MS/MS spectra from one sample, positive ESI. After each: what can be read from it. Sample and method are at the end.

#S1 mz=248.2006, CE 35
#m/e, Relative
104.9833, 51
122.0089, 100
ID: Ion formula probably C16H26NO+. A better scan would help confirm this. Some main peaks are unassigned, so the spectrum may be mixed. Elutes at 86.1 min.

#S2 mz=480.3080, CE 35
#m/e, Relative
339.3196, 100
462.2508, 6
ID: Ion formula probably C23H47NO7P+. A better scan would help confirm this. Elutes at 84.5 min.

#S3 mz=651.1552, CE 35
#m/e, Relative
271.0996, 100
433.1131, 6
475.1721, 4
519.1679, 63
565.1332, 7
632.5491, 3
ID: Candidate ion formulas, none certain: C21H37N2O17P2+ (score 0.10, explains 82%). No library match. Elutes at 84.6 min.

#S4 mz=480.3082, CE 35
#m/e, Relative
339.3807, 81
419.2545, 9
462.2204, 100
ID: Ion formula C23H47NO7P+; adduct and structure open. A better scan would help confirm this. Some main peaks are unassigned, so the spectrum may be mixed. Elutes at 86.4 min.

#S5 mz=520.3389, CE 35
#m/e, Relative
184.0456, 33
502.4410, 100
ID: Ion formula probably C26H51NO7P+. A better scan would help confirm this. Some main peaks are unassigned, so the spectrum may be mixed. Elutes at 83.9 min.

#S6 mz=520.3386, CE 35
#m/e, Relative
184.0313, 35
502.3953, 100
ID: Ion formula probably C26H51NO7P+. A better scan would help confirm this. Some main peaks are unassigned, so the spectrum may be mixed. Elutes at 84.3 min.

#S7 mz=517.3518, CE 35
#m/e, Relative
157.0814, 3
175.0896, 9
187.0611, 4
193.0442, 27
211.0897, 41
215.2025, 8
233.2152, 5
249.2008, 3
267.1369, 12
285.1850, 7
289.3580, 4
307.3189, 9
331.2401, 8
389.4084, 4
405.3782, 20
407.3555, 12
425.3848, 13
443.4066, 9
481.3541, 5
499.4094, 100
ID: Ion formula probably C31H49O6+. A better scan would help confirm this. Some main peaks are unassigned, so the spectrum may be mixed. Elutes at 84.3 min.

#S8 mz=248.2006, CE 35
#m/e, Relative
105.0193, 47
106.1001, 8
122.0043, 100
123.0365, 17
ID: Ion formula probably C16H26NO+. A better scan would help confirm this. Some main peaks are unassigned, so the spectrum may be mixed. Elutes at 85.9 min.

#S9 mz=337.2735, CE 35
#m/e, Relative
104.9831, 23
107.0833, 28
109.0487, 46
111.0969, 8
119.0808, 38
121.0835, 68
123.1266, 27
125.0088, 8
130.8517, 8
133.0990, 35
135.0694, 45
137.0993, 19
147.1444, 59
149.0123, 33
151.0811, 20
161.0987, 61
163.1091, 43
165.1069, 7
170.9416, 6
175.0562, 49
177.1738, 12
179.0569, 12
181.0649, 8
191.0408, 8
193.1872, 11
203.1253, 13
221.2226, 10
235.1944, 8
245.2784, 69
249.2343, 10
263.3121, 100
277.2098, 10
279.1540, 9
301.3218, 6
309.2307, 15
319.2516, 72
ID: Ion formula probably C21H37O3+. A better scan would help confirm this. Some main peaks are unassigned, so the spectrum may be mixed. Elutes at 84.4 min.

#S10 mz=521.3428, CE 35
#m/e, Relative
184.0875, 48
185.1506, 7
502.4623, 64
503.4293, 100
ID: Ion formula probably C26H51NO7P+. What was isolated is the M+1 isotope of that ion. Elutes at 83.9 min.

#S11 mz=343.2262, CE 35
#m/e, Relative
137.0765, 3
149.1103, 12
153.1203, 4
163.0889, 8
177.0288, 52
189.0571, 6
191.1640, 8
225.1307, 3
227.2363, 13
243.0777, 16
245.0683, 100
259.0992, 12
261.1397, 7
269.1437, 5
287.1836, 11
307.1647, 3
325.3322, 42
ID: Ion formula probably C22H31O3+. A better scan would help confirm this. Some main peaks are unassigned, so the spectrum may be mixed. Elutes at 84.1 min.

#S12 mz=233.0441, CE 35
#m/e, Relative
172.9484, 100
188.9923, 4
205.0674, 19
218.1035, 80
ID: Likely inorganic or metal-containing ion. A better scan would help confirm this. Elutes at 86.0 min.

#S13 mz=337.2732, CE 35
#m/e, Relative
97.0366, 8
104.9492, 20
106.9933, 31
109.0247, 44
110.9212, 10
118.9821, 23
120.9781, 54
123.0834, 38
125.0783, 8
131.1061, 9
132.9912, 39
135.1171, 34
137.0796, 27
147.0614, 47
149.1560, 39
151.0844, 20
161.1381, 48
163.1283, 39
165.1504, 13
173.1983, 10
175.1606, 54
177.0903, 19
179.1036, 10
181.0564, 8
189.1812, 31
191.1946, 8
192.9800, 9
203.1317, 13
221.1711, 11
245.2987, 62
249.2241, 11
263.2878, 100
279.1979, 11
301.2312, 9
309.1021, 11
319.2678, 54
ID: Ion formula probably C21H37O3+. Some main peaks are unassigned, so the spectrum may be mixed. Elutes at 85.5 min.

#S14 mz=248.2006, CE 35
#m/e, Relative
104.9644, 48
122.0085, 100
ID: Ion formula probably C16H26NO+. A better scan would help confirm this. Some main peaks are unassigned, so the spectrum may be mixed. Elutes at 86.2 min.

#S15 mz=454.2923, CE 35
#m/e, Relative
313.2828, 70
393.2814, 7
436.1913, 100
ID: Ion formula probably C21H45NO7P+. A better scan would help confirm this. Some main peaks are unassigned, so the spectrum may be mixed. Elutes at 83.9 min.

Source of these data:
Listed for the study as a whole: Petroselinum crispum, blank sample
Mass spectrometer: LTQ-FT (Thermo Fisher Scientific)
Sample: tissue: shoot; treatment: cultivation shelf grown, 34S labeled; organism: Petroselinum crispum; cultivar: Paramount
Dataset: LC-MS analysis of parsley
